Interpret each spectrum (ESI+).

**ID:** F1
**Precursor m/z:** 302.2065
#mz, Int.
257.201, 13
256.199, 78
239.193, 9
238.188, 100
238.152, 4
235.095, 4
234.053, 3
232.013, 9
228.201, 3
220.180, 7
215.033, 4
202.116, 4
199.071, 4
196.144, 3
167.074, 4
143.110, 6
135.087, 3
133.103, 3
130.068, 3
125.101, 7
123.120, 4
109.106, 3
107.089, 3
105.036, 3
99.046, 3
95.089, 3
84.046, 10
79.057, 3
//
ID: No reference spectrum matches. No confident formula. Mass differences fit CH2O2 to 256.199, CH2O2 + H2O to 238.188. Low-mass fragments fit 84.046 C4H6NO+. It comes off at 3.1 min.

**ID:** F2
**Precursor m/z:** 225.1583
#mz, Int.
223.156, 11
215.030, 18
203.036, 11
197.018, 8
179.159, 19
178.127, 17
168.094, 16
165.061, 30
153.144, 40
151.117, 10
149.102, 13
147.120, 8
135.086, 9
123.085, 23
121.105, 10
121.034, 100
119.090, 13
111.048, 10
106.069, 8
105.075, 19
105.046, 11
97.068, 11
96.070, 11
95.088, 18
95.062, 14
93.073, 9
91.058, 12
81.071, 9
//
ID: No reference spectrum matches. No confident formula. Low-mass fragments fit 95.062 C5H7N2+, 81.071 C6H9+. It comes off at 3.2 min.

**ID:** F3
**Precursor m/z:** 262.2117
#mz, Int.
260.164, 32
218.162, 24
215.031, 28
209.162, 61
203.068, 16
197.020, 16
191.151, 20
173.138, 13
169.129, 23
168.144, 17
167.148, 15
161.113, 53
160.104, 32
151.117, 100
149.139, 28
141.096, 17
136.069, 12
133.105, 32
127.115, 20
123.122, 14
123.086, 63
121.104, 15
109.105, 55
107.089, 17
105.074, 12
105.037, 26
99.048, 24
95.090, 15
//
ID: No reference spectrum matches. No confident formula. It comes off at 3.4 min.

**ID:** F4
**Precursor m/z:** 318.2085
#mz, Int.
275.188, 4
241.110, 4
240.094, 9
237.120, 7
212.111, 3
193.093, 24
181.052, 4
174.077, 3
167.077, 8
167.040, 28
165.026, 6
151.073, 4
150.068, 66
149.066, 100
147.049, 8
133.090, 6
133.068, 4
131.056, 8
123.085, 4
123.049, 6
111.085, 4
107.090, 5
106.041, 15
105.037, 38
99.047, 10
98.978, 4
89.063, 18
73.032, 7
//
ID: Ion formula C19H28NO3+; adduct and structure open. Some main peaks are unassigned, so the spectrum may be mixed. It comes off at 3.5 min.

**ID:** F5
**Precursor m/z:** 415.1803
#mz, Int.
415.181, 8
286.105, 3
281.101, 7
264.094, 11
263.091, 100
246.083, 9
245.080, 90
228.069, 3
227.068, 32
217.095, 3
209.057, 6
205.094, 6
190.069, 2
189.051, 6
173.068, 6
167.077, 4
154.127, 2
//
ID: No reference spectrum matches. Ranked ion formulas (unconfirmed): C21H27N4O3S+ (93% of fragment height). It comes off at 3.5 min.

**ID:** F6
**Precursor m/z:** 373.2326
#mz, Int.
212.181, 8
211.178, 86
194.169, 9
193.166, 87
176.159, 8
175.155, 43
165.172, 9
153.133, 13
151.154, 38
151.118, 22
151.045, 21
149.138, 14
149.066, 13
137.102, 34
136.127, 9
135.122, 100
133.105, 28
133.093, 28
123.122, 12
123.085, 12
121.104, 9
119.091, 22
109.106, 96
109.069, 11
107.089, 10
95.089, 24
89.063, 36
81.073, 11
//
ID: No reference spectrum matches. No confident formula. Mass differences fit C6H10O5 to 211.178, C6H12O6 to 193.166. It comes off at 3.6 min.

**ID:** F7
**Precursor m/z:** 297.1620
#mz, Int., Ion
297.164, 21, C18H21N2O2+ precursor
279.150, 38, C18H19N2O+
261.140, 14, C18H17N2+
251.115, 15, C16H15N2O+
238.106, 20, 
237.102, 100, C15H13N2O+
233.107, 20, C16H13N2+
225.100, 15, C14H13N2O+
224.090, 16, 
223.085, 72, C14H11N2O+
219.089, 35, 
215.032, 42, 
212.090, 16, 
211.085, 68, C13H11N2O+
210.078, 13, 
209.106, 20, C14H13N2+
207.092, 11, C14H11N2+
199.085, 42, C12H11N2O+
197.069, 14, 
197.021, 33, 
195.089, 29, 
194.082, 12, 
183.090, 14, C12H11N2+
179.010, 20, 
165.077, 13, 
160.999, 12, 
133.107, 14, 
105.038, 20, 
//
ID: C18H21N2O2+; most likely C18H20N2O2 as [M+H]+. No structure assigned. It comes off at 3.7 min.

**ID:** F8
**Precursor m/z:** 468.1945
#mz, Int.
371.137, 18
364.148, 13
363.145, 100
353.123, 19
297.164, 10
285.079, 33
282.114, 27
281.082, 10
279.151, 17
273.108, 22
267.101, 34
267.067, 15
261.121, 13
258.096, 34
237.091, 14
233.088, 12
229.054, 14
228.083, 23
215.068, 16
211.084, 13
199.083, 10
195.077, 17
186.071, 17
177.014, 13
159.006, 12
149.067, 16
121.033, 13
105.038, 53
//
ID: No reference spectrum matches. Ranked ion formulas (unconfirmed): C25H30N3O4S+ (100% of fragment height). It comes off at 3.8 min.

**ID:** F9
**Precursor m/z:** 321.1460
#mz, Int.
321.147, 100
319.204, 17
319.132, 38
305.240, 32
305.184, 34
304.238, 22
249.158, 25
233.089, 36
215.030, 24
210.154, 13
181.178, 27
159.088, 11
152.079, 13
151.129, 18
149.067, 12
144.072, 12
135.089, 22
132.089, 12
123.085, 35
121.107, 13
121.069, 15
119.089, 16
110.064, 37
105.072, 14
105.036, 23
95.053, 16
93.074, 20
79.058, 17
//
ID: Tentative composition C16H26KO4+. Another ion of the same compound would help confirm this. Some main peaks are unassigned, so the spectrum may be mixed. It comes off at 4.1 min.

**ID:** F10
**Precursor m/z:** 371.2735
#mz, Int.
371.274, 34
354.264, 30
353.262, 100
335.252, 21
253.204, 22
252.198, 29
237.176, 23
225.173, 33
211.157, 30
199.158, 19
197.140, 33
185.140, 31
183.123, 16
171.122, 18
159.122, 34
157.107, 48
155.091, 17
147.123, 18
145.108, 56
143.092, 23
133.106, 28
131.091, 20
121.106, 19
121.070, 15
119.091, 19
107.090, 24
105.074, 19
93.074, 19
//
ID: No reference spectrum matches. No confident formula. Mass differences fit H2O to 353.262, 2 H2O to 335.252. It comes off at 4.2 min.

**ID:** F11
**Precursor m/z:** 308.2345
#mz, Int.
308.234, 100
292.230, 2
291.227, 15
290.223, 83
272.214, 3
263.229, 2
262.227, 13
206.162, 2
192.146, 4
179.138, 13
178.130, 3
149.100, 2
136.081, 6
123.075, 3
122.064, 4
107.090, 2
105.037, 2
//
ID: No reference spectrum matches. Ranked ion formulas (unconfirmed): C17H30N3O2+ (32% of fragment height). Mass differences fit H2O to 290.223, CH2O2 to 262.227. It comes off at 4.2 min.

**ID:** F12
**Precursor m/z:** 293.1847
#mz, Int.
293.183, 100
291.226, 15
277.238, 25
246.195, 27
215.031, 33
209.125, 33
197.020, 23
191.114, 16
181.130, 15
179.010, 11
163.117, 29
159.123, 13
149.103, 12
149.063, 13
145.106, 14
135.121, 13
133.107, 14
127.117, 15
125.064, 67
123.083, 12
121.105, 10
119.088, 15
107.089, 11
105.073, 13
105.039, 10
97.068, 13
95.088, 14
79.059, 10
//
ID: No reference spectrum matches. No confident formula. It comes off at 4.3 min.

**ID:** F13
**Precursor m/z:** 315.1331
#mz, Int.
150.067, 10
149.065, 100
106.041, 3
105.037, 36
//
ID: Tentative composition C17H19N2O4+. A better scan would help confirm this. Some main peaks are unassigned, so the spectrum may be mixed. It comes off at 4.5 min.

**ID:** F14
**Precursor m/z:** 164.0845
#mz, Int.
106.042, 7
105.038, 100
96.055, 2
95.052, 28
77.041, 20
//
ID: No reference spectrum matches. Ranked ion formulas (unconfirmed): C5H14N3OS+ (74% of fragment height). It comes off at 4.5 min.

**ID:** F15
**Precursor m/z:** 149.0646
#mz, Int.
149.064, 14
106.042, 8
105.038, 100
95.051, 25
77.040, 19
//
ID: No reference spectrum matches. Ranked ion formulas (unconfirmed): C6H13O2S+ (61% of fragment height). It comes off at 4.6 min.

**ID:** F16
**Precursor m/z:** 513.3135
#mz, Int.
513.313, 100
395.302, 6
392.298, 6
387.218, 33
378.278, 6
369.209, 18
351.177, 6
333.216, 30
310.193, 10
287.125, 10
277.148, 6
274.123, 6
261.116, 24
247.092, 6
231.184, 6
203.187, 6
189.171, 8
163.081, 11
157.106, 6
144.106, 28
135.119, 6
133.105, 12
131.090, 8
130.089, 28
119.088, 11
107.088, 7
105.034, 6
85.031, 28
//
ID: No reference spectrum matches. No confident formula. Low-mass fragments fit 107.088 C8H11+. It comes off at 4.7 min.

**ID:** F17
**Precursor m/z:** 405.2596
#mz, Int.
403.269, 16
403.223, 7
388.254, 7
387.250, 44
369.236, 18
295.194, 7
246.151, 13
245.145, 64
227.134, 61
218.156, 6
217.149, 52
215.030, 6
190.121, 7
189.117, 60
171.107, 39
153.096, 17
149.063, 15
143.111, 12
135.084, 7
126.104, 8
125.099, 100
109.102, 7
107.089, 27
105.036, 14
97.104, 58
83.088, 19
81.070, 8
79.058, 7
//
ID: Tentative composition C24H37O5+. A better scan would help confirm this. Some main peaks are unassigned, so the spectrum may be mixed. It comes off at 4.7 min.

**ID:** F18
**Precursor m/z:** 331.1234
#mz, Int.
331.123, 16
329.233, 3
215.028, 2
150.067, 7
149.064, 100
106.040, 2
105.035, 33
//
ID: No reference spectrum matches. Ranked ion formulas (unconfirmed): C16H19N4O2S+ (84% of fragment height). Top candidate: [M+H]+ of C16H18N4O2S. It comes off at 4.8 min.

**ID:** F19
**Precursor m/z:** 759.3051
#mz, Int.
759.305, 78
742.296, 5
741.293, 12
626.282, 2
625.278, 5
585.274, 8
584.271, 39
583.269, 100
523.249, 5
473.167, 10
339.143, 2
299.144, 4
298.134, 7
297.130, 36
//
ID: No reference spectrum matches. Ranked ion formulas (unconfirmed): C42H47O13+ (100% of fragment height); C33H52NaO18+ (100% of fragment height); C43H43N4O9+ (100% of fragment height). Mass differences fit H2O to 741.293, C6H8O6 to 583.269. It comes off at 4.8 min.

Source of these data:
Source: Homo sapiens
Acquired on: maXis
Preparation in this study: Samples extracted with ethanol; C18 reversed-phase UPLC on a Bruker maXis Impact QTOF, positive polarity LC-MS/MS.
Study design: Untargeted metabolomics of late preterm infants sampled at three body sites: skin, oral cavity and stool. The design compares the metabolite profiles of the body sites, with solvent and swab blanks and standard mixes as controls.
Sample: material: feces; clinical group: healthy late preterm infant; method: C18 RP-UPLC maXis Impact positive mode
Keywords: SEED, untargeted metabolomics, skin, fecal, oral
